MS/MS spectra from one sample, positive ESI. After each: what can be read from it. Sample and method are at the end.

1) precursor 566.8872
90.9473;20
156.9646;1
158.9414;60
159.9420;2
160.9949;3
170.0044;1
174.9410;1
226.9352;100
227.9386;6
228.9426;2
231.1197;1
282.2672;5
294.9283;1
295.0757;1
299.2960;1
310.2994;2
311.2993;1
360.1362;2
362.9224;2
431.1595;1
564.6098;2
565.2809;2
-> Likely inorganic or metal-containing ion. Observed at 10.4 min.

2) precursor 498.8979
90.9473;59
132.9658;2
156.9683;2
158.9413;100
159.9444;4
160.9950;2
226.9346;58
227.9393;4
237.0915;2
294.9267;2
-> Likely inorganic or metal-containing ion. Observed at 10.4 min.

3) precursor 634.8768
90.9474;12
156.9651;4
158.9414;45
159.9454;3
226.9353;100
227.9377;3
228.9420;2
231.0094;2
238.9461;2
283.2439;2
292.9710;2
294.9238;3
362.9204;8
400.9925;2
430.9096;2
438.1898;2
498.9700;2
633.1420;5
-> Likely inorganic or metal-containing ion. Observed at 10.4 min.

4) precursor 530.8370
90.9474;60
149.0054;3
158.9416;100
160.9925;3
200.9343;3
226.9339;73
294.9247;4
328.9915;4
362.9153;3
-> Likely inorganic or metal-containing ion. Observed at 10.4 min.

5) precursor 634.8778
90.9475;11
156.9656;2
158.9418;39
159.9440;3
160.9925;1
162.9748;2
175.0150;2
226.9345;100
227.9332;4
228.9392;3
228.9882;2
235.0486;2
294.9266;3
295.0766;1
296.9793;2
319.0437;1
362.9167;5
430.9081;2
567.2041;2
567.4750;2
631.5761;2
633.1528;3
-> Likely inorganic or metal-containing ion. Observed at 10.5 min.

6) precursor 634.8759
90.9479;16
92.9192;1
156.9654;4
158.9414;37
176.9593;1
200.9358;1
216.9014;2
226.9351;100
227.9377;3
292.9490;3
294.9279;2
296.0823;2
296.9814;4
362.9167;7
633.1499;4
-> Likely inorganic or metal-containing ion. Observed at 10.5 min.

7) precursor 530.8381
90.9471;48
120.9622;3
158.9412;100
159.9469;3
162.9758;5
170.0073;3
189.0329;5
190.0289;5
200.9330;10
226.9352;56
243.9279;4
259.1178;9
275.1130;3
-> Likely inorganic or metal-containing ion. Observed at 10.5 min.

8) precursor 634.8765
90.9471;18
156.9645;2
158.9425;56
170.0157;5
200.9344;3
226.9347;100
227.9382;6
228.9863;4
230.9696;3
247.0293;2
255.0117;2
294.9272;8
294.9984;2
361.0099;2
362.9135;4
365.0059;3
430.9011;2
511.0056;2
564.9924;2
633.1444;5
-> Likely inorganic or metal-containing ion. Observed at 10.5 min.

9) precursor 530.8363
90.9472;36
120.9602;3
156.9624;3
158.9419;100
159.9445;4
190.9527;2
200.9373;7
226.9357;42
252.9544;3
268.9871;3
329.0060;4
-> Likely inorganic or metal-containing ion. Observed at 10.5 min.

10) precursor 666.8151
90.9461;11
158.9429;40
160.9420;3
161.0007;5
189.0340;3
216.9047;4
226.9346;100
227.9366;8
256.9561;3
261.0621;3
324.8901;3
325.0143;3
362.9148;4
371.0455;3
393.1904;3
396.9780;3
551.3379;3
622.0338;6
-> Likely inorganic or metal-containing ion. Observed at 10.5 min.

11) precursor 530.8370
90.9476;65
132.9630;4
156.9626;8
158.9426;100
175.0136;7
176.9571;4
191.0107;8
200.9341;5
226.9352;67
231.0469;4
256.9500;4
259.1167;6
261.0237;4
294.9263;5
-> Likely inorganic or metal-containing ion. Observed at 10.5 min.

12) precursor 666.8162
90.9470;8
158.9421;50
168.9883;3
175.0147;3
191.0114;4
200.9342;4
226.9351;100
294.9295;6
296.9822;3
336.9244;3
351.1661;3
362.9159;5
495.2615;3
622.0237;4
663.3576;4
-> Likely inorganic or metal-containing ion. Observed at 10.5 min.

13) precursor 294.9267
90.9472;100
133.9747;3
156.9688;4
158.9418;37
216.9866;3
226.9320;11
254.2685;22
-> Likely inorganic or metal-containing ion. Observed at 10.6 min.

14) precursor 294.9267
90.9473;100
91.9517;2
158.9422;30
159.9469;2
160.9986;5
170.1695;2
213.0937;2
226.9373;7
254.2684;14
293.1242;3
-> Likely inorganic or metal-containing ion. Observed at 10.6 min.

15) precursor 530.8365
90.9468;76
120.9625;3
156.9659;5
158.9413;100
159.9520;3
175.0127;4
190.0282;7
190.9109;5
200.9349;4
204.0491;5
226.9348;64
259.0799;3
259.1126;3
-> Likely inorganic or metal-containing ion. Observed at 10.6 min.

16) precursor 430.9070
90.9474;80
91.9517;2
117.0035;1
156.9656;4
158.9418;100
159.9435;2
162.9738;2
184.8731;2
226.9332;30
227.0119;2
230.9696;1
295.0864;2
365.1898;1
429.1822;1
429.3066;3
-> Likely inorganic or metal-containing ion. Observed at 10.6 min.

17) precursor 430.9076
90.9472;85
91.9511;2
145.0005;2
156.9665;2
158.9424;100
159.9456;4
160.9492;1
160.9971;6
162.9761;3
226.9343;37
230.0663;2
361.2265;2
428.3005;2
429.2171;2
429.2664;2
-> Likely inorganic or metal-containing ion. Observed at 10.6 min.

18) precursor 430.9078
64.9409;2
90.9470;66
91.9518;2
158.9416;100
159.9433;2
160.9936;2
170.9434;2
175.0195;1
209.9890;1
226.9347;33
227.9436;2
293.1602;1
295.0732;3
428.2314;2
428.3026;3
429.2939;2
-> Likely inorganic or metal-containing ion. Observed at 10.7 min.

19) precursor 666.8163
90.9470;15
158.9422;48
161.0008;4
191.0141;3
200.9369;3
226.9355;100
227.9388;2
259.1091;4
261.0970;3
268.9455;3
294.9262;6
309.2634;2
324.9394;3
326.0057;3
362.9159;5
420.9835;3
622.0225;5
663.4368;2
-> Likely inorganic or metal-containing ion. Observed at 10.7 min.

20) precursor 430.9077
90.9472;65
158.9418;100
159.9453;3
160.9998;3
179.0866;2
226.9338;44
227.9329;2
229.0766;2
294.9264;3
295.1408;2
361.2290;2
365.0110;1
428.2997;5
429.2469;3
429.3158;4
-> Likely inorganic or metal-containing ion. Observed at 10.7 min.

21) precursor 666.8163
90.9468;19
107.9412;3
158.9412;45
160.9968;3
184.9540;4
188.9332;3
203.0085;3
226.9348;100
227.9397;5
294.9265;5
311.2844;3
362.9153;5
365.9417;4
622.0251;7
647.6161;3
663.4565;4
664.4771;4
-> Likely inorganic or metal-containing ion. Observed at 10.7 min.

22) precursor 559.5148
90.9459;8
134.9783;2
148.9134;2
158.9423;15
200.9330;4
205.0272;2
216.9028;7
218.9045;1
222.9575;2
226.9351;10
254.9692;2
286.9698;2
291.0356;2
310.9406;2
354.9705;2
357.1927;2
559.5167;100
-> Likely inorganic or metal-containing ion. This scan alone may not settle the call. Observed at 10.8 min.

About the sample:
Species named by the depositors: Rivulariaceae
Acquired on: maXis
Method: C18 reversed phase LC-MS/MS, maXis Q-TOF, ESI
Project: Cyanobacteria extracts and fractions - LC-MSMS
Keywords: Rivulariaceae, Cyanobacteria
Accession: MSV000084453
